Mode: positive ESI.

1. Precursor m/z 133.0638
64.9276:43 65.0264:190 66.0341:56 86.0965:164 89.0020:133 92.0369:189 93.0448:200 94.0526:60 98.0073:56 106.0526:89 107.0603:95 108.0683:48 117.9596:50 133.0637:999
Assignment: Precursor loses HCN to 106.0526. Small ions: 93.0448 C5H5N2+, 86.0965 C5H12N+, 66.0341 C4H4N+. It comes off at 7.2 min.

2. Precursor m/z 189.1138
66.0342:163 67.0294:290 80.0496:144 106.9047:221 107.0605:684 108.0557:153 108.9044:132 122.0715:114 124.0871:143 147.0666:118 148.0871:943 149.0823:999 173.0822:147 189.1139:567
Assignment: Ion formula probably C10H13N4+. It comes off at 7.3 min.
Assigned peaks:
- 66.0342: C4H4N+
- 67.0294: C3H3N2+
- 80.0496: C5H6N+
- 107.0605: C6H7N2+ loss of C4H6N2
- 108.0557: C5H6N3+ loss of C5H7N
- 122.0715: C6H8N3+ loss of C4H5N
- 124.0871: C6H10N3+ loss of C4H3N
- 147.0666: C7H7N4+ loss of C3H6
- 148.0871: C8H10N3+ loss of C2H3N
- 149.0823: C7H9N4+ loss of C3H4
- 173.0822: C9H9N4+ loss of CH4
- 189.1139: C10H13N4+ (precursor)

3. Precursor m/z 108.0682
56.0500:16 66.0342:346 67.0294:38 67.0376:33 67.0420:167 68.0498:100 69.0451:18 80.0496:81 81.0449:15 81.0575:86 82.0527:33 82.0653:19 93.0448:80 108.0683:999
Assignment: Precursor loses HCN to 81.0575. Small ions: 93.0448 C5H5N2+, 80.0496 C5H6N+, 69.0451 C3H5N2+, 68.0498 C4H6N+, 67.0294 C3H3N2+, 66.0342 C4H4N+. It comes off at 7.3 min.

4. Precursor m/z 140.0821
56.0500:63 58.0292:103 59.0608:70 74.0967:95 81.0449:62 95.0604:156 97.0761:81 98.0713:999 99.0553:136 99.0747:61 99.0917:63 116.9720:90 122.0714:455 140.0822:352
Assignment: Likely formula C6H9N3O ([M+H]+, ion C6H10N3O+). It comes off at 7.3 min.
Assigned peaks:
- 56.0500: C3H6N+ loss of C3H4N2O
- 58.0292: C2H4NO+ loss of C4H6N2
- 59.0608: C2H7N2+ loss of C4H3NO
- 81.0449: C4H5N2+ loss of C2H5NO
- 95.0604: C5H7N2+ loss of CH3NO
- 97.0761: C5H9N2+ loss of HNCO
- 98.0713: C4H8N3+ loss of C2H2O
- 99.0553: C4H7N2O+ loss of C2H3N
- 122.0714: C6H8N3+ loss of H2O
- 140.0822: C6H10N3O+ (precursor)

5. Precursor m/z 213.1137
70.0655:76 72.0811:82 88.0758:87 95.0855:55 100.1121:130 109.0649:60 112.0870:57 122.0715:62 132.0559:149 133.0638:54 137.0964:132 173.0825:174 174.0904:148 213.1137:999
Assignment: Ion formula probably C12H13N4+. Another ion of the same compound would help confirm this. It comes off at 7.3 min.

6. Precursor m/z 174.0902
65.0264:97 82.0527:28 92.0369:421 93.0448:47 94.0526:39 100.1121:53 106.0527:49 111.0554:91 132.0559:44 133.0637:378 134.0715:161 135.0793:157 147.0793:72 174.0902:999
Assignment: Precursor loses HCN to 147.0793. Small ions: 134.0715 C7H8N3+, 132.0559 C7H6N3+, 100.1121 C6H14N+. It comes off at 7.3 min.

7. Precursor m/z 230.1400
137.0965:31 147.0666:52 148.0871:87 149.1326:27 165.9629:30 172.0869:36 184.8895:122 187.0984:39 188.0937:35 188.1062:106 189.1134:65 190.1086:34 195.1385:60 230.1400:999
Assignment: Ion formula probably C12H16N5+. A better scan would help confirm this. It comes off at 7.3 min.
Assigned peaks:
- 147.0666: C7H7N4+ loss of C5H9N
- 148.0871: C8H10N3+ loss of C4H6N2
- 172.0869: C10H10N3+ loss of C2H6N2
- 187.0984: C10H11N4+ loss of C2H5N
- 188.0937: C9H10N5+ loss of C3H6
- 188.1062: C10H12N4+•
- 189.1134: C10H13N4+ loss of C2H3N
- 230.1400: C12H16N5+ (precursor)

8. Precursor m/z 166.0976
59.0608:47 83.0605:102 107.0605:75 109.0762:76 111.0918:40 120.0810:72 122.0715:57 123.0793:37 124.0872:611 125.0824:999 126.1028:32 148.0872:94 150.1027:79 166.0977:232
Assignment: Likely formula C8H11N3O ([M+H]+, ion C8H12N3O+). It comes off at 7.3 min.

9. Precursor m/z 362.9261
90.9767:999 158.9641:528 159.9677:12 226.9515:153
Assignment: Likely salt cluster ion: C5H5O10Na6+. It comes off at 7.3 min.

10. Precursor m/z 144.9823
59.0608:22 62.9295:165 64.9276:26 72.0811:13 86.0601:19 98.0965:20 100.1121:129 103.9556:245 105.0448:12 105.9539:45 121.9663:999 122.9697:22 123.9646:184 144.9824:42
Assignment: Likely inorganic or metal-containing ion. It comes off at 7.4 min.

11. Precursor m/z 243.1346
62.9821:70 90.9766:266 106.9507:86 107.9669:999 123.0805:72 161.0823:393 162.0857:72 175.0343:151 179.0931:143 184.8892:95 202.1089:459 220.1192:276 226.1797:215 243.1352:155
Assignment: Ion formula probably C12H15N6+. Another ion of the same compound would help confirm this. Some main peaks are unassigned, so the spectrum may be mixed. It comes off at 7.4 min.

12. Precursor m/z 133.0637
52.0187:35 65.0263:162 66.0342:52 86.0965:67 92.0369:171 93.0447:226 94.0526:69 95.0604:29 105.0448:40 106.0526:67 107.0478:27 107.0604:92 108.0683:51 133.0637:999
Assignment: Precursor loses HCN to 106.0526. Small ions: 105.0448 C6H5N2+, 93.0447 C5H5N2+, 86.0965 C5H12N+, 66.0342 C4H4N+. It comes off at 7.4 min.

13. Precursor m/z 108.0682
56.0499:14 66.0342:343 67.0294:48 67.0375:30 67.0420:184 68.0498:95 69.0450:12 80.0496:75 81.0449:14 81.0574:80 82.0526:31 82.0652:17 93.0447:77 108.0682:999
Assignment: Precursor loses HCN to 81.0574. Small ions: 93.0447 C5H5N2+, 80.0496 C5H6N+, 68.0498 C4H6N+, 67.0294 C3H3N2+, 66.0342 C4H4N+. It comes off at 7.4 min.

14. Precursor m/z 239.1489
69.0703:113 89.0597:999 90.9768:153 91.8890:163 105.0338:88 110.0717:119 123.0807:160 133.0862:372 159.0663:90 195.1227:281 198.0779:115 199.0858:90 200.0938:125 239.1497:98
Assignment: Tentatively pentaethylene glycol, OCCOCCOCCOCCOCCO (C10H22O6, [M+H]+). It comes off at 7.5 min.
Chance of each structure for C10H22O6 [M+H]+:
- pentaethylene glycol, OCCOCCOCCOCCOCCO, p=60%
- something else, p=40%
Assigned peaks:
- 69.0703: C5H9+
- 89.0597: C4H9O2+
- 105.0338: C7H5O+
- 123.0807: C8H11O+
- 133.0862: C6H13O3+
- 159.0663: C7H11O4+ loss of C3H12O2
- 195.1227: C8H19O5+ loss of C2H4O
- 239.1497: C10H23O6+ (precursor)

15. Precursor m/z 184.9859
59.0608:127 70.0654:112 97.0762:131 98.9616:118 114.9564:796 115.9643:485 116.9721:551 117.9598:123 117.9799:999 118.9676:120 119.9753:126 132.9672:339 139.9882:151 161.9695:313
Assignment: Likely inorganic or metal-containing ion. A better scan would help confirm this. It comes off at 7.5 min.

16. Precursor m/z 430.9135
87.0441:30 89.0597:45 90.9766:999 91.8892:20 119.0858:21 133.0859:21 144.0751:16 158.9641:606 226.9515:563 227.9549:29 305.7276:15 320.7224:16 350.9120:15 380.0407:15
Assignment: Likely salt cluster ion: C6H6O12Na7+. It comes off at 7.5 min.

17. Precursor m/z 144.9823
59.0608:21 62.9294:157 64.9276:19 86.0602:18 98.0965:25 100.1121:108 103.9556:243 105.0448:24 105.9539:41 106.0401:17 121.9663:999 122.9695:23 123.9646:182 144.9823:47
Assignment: Likely inorganic or metal-containing ion. It comes off at 7.5 min.

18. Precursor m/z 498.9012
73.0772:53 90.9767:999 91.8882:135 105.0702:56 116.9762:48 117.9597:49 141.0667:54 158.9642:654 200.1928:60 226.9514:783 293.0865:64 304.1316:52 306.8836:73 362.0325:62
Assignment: Likely salt cluster ion: C7H3O10F6Na6+. It comes off at 7.6 min.

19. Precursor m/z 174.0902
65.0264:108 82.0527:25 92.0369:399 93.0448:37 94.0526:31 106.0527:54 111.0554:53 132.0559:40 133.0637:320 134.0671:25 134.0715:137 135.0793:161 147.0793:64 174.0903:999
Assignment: Precursor loses HCN to 147.0793. Small ions: 134.0715 C7H8N3+, 132.0559 C7H6N3+. It comes off at 7.6 min.

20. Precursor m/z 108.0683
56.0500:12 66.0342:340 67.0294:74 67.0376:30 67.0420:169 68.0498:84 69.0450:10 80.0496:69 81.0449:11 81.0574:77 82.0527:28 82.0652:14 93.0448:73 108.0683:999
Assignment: Precursor loses HCN to 81.0574. Small ions: 93.0448 C5H5N2+, 80.0496 C5H6N+, 68.0498 C4H6N+, 67.0294 C3H3N2+, 66.0342 C4H4N+. It comes off at 7.6 min.

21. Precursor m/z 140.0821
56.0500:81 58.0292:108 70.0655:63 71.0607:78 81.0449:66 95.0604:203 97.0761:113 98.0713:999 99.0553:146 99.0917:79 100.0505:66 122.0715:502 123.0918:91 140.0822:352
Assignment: Likely formula C6H9N3O ([M+H]+, ion C6H10N3O+). It comes off at 7.6 min.
Assigned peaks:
- 56.0500: C3H6N+ loss of C3H4N2O
- 58.0292: C2H4NO+ loss of C4H6N2
- 70.0655: C4H8N+ loss of C2H2N2O
- 71.0607: C3H7N2+ loss of C3H3NO
- 81.0449: C4H5N2+ loss of C2H5NO
- 95.0604: C5H7N2+ loss of CH3NO
- 97.0761: C5H9N2+ loss of HNCO
- 98.0713: C4H8N3+ loss of C2H2O
- 99.0553: C4H7N2O+ loss of C2H3N
- 100.0505: C3H6N3O+ loss of C3H4
- 122.0715: C6H8N3+ loss of H2O
- 140.0822: C6H10N3O+ (precursor)

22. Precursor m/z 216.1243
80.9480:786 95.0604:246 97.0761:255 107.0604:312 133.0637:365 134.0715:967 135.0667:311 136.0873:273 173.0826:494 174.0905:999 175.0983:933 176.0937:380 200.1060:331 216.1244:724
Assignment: The ion is C11H14N5+. A better scan would help confirm this. It comes off at 7.7 min.
Assigned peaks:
- 95.0604: C5H7N2+
- 97.0761: C5H9N2+
- 107.0604: C6H7N2+
- 133.0637: C7H7N3+•
- 134.0715: C7H8N3+ loss of C4H6N2
- 135.0667: C6H7N4+ loss of C5H7N
- 136.0873: C7H10N3+ loss of C4H4N2
- 173.0826: C9H9N4+ loss of C2H5N
- 174.0905: C9H10N4+•
- 175.0983: C9H11N4+ loss of C2H3N
- 176.0937: C8H10N5+ loss of C3H4
- 200.1060: C11H12N4+•
- 216.1244: C11H14N5+ (precursor)

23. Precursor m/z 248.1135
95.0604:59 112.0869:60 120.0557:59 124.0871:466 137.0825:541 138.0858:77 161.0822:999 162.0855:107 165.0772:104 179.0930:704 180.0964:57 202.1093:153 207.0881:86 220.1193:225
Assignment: Ion formula probably C11H14N5O2+. It comes off at 7.7 min.
Assigned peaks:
- 95.0604: C5H7N2+
- 112.0869: C5H10N3+
- 120.0557: C6H6N3+
- 124.0871: C6H10N3+
- 137.0825: C6H9N4+
- 161.0822: C8H9N4+ loss of C3H5NO2
- 165.0772: C7H9N4O+ loss of C4H5NO
- 179.0930: C8H11N4O+ loss of C3H3NO
- 202.1093: C10H12N5+ loss of CH2O2
- 207.0881: C9H11N4O2+ loss of C2H3N
- 220.1193: C10H14N5O+ loss of CO

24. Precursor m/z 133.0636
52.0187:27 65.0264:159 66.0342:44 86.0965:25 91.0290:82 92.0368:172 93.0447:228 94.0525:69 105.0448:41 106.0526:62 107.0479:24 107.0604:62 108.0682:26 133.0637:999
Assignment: Precursor loses HCN to 106.0526. Small ions: 105.0448 C6H5N2+, 93.0447 C5H5N2+, 91.0290 C5H3N2+, 86.0965 C5H12N+, 66.0342 C4H4N+. It comes off at 7.7 min.

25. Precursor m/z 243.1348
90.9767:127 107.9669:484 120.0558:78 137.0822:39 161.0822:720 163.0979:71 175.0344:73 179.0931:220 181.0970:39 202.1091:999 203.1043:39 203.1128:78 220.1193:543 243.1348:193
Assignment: Ion formula probably C12H15N6+. Another ion of the same compound would help confirm this. It comes off at 7.7 min.
Assigned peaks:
- 120.0558: C6H6N3+
- 161.0822: C8H9N4+ loss of C4H6N2
- 163.0979: C8H11N4+ loss of C4H4N2
- 202.1091: C10H12N5+ loss of C2H3N
- 243.1348: C12H15N6+ (precursor)

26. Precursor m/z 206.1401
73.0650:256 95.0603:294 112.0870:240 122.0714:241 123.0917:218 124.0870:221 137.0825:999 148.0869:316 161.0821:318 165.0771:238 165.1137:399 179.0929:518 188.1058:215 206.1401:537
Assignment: Ion formula probably C10H16N5+. It comes off at 7.8 min.
Assigned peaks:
- 95.0603: C5H7N2+
- 112.0870: C5H10N3+ loss of C5H6N2
- 122.0714: C6H8N3+ loss of C4H8N2
- 123.0917: C7H11N2+ loss of C3H5N3
- 124.0870: C6H10N3+ loss of C4H6N2
- 137.0825: C6H9N4+ loss of C4H7N
- 148.0869: C8H10N3+ loss of C2H6N2
- 161.0821: C8H9N4+ loss of C2H7N
- 165.1137: C8H13N4+ loss of C2H3N
- 188.1058: C10H12N4+•
- 206.1401: C10H16N5+ (precursor)

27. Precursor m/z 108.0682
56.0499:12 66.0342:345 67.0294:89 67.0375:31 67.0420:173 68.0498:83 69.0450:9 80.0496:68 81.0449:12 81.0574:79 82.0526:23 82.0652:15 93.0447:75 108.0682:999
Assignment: Precursor loses HCN to 81.0574. Small ions: 93.0447 C5H5N2+, 80.0496 C5H6N+, 68.0498 C4H6N+, 67.0294 C3H3N2+, 66.0342 C4H4N+. It comes off at 7.8 min.

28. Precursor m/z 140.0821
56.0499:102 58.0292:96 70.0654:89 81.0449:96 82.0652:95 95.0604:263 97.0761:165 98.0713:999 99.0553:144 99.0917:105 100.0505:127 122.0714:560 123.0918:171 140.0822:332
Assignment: Likely formula C6H9N3O ([M+H]+, ion C6H10N3O+). It comes off at 7.8 min.
Assigned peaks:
- 56.0499: C3H6N+ loss of C3H4N2O
- 58.0292: C2H4NO+ loss of C4H6N2
- 70.0654: C4H8N+ loss of C2H2N2O
- 81.0449: C4H5N2+ loss of C2H5NO
- 82.0652: C5H8N+ loss of CH2N2O
- 95.0604: C5H7N2+ loss of CH3NO
- 97.0761: C5H9N2+ loss of HNCO
- 98.0713: C4H8N3+ loss of C2H2O
- 99.0553: C4H7N2O+ loss of C2H3N
- 100.0505: C3H6N3O+ loss of C3H4
- 122.0714: C6H8N3+ loss of H2O
- 140.0822: C6H10N3O+ (precursor)

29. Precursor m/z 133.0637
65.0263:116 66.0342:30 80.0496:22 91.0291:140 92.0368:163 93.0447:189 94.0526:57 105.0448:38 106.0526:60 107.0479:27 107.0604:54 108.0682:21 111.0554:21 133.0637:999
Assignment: Precursor loses HCN to 106.0526. Small ions: 105.0448 C6H5N2+, 93.0447 C5H5N2+, 91.0291 C5H3N2+, 66.0342 C4H4N+. It comes off at 7.9 min.

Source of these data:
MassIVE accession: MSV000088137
